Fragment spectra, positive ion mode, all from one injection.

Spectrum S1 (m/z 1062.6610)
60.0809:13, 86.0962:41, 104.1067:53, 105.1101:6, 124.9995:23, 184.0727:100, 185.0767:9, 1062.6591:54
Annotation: By mass alone: 104.1067 C5H14NO+, 86.0962 C5H12N+, 60.0809 C3H10N+. RT = 436 s

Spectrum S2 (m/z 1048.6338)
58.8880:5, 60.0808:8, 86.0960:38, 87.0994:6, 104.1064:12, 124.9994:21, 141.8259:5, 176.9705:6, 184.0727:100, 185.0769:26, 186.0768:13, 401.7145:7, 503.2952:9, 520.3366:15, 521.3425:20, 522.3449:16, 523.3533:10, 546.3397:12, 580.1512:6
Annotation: By mass alone: 104.1064 C5H14NO+, 86.0960 C5H12N+, 60.0808 C3H10N+. RT = 436 s

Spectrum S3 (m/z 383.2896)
55.0544:7 C4H7+, 69.0446:8 C3H5N2+, 69.0699:9 C5H9+, 81.0694:5 C6H9+, 83.0601:22 C4H7N2+, 83.0853:8 C6H11+, 84.0442:53 C4H6NO+, 95.0851:6 C7H11+, 101.0707:9 C4H9N2O+, 129.0652:43 C5H9N2O2+, 130.0494:100 C5H8NO3+, 147.0759:30 C5H11N2O3+, 153.0480:6, 222.0033:5, 237.2211:9 C16H29O+, 271.8907:6, 313.8338:6, 365.2763:7, 366.2616:8 C21H36NO4+, 383.2875:43 precursor
Annotation: Tentatively the lipid FA 16:1 amide of glutamine (C21H38N2O4, [M+H]+). RT = 444 s

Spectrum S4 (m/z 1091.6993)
60.0807:7 C3H10N+, 86.0961:34 C5H12N+, 104.1065:6 C5H14NO+, 124.9994:19 C2H6O4P+, 184.0727:100 C5H15NO4P+, 1091.6990:27 precursor
Annotation: Tentatively the lipid LPC 20:3 or its isomer PC O-20:3 (C28H52NO7P, [2M+H]+). This ion alone may not settle the call. RT = 445 s

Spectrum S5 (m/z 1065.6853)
60.0808:11 C3H10N+, 86.0961:36 C5H12N+, 104.1066:33 C5H14NO+, 124.9994:18, 184.0726:100, 1065.6846:56 precursor
Annotation: Likely the lipid LPC 18:1 (C26H52NO7P, [2M+Na]+). This ion alone may not settle the call. RT = 447 s

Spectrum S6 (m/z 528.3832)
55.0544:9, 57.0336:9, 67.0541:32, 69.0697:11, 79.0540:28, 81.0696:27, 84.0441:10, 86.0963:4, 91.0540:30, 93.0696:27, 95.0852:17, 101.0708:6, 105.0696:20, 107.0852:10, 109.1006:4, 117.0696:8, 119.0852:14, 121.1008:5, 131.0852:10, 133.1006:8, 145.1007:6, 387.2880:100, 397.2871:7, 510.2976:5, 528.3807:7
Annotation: Likely formula C27H50N4O6 ([M+H]+, ion C27H51N4O6+). Class: Carboxylic acids and derivatives. What was isolated is the M+1 isotope of that ion. RT = 449 s

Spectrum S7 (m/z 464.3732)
60.0807:6 C3H10N+, 69.0698:13 C5H9+, 81.0697:7 C6H9+, 83.0852:5 C6H11+, 85.0281:100 C4H5O2+, 95.0852:10 C7H11+, 227.2265:5, 352.0444:6, 375.3186:5, 464.3718:95 precursor
Annotation: Ion formula probably C28H50NO4+. RT = 449 s

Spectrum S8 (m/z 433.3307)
51.9543:5, 56.0131:5, 56.9333:5, 57.0699:46 C4H9+, 68.9245:5, 71.0853:100 C5H11+, 85.1009:65 C6H13+, 94.8682:6, 127.1478:20 C9H19+, 141.1634:13 C10H21+, 149.0229:65 C8H5O3+, 250.0063:6, 355.9445:8, 388.7335:8
Annotation: Likely formula C27H44O4 ([M+H]+, ion C27H45O4+). Class: Benzene and substituted derivatives. RT = 451 s.
Chance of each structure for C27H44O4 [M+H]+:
  CC(C)CCCCCCCOC(=O)c1ccccc1C(=O)OCCCCCCC(C)C: 0.14
  2-O-decyl 1-O-nonyl benzene-1,2-dicarboxylate, CCCCCCCCCCOC(=O)c1ccccc1C(=O)OCCCCCCCCC: 0.09
  not listed: 0.77

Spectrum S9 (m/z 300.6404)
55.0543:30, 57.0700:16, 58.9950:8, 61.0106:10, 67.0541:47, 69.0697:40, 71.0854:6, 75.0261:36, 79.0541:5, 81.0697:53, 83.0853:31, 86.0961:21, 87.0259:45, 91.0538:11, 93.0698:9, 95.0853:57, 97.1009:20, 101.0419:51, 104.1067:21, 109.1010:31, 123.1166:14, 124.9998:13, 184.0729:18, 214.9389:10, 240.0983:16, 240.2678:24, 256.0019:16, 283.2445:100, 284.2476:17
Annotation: By mass alone: 97.1009 C7H13+, 95.0853 C7H11+, 93.0698 C7H9+, 91.0538 C7H7+, 86.0961 C5H12N+, 83.0853 C6H11+, 81.0697 C6H9+, 79.0541 C6H7+, 71.0854 C5H11+, 69.0697 C5H9+, 67.0541 C5H7+, 57.0700 C4H9+, 55.0543 C4H7+. RT = 452 s

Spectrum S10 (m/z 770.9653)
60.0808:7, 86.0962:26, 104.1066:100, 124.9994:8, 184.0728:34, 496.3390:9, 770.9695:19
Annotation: By mass alone: 104.1066 C5H14NO+, 86.0962 C5H12N+, 60.0808 C3H10N+. RT = 455 s

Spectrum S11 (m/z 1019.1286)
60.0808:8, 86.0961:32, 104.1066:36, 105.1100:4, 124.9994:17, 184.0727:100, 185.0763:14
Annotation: By mass alone: 104.1066 C5H14NO+, 86.0961 C5H12N+, 60.0808 C3H10N+. RT = 455 s

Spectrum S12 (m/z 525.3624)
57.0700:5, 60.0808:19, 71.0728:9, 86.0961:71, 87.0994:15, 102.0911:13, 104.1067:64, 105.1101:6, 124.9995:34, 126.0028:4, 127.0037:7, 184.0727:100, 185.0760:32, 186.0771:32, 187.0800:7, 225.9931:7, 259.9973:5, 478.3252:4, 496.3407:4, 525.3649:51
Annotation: By mass alone: 104.1067 C5H14NO+, 102.0911 C5H12NO+, 86.0961 C5H12N+, 60.0808 C3H10N+. RT = 456 s

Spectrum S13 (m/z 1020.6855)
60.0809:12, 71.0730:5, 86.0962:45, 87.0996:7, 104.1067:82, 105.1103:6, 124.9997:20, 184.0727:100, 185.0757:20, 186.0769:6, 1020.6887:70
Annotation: By mass alone: 104.1067 C5H14NO+, 86.0962 C5H12N+, 60.0809 C3H10N+. RT = 457 s

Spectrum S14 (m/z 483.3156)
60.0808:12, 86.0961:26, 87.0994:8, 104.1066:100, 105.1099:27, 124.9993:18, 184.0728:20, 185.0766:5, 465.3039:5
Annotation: By mass alone: 104.1066 C5H14NO+, 86.0961 C5H12N+, 60.0808 C3H10N+. RT = 465 s

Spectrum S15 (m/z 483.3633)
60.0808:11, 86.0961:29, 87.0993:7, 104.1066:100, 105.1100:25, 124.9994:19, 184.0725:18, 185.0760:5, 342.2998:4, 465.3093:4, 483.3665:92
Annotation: Likely the lipid LPC O-16:0 (C24H52NO6P, [M+H]+). What was isolated is the M+1 isotope of that ion. RT = 466 s

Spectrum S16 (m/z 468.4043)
57.0336:4 C3H5O+, 57.0700:8 C4H9+, 58.0652:7 C3H8N+, 60.0809:11 C3H10N+, 69.0698:6 C5H9+, 71.0853:5 C5H11+, 83.0853:5 C6H11+, 85.0281:100 C4H5O2+, 327.2881:14 C20H39O3+, 450.2957:4, 468.4031:85 precursor
Annotation: Tentatively the lipid CAR 21:1 (C28H53NO4, [M+H]+). RT = 466 s

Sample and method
Organism or sample type: Mus musculus
Instrument: Q Exactive
Title: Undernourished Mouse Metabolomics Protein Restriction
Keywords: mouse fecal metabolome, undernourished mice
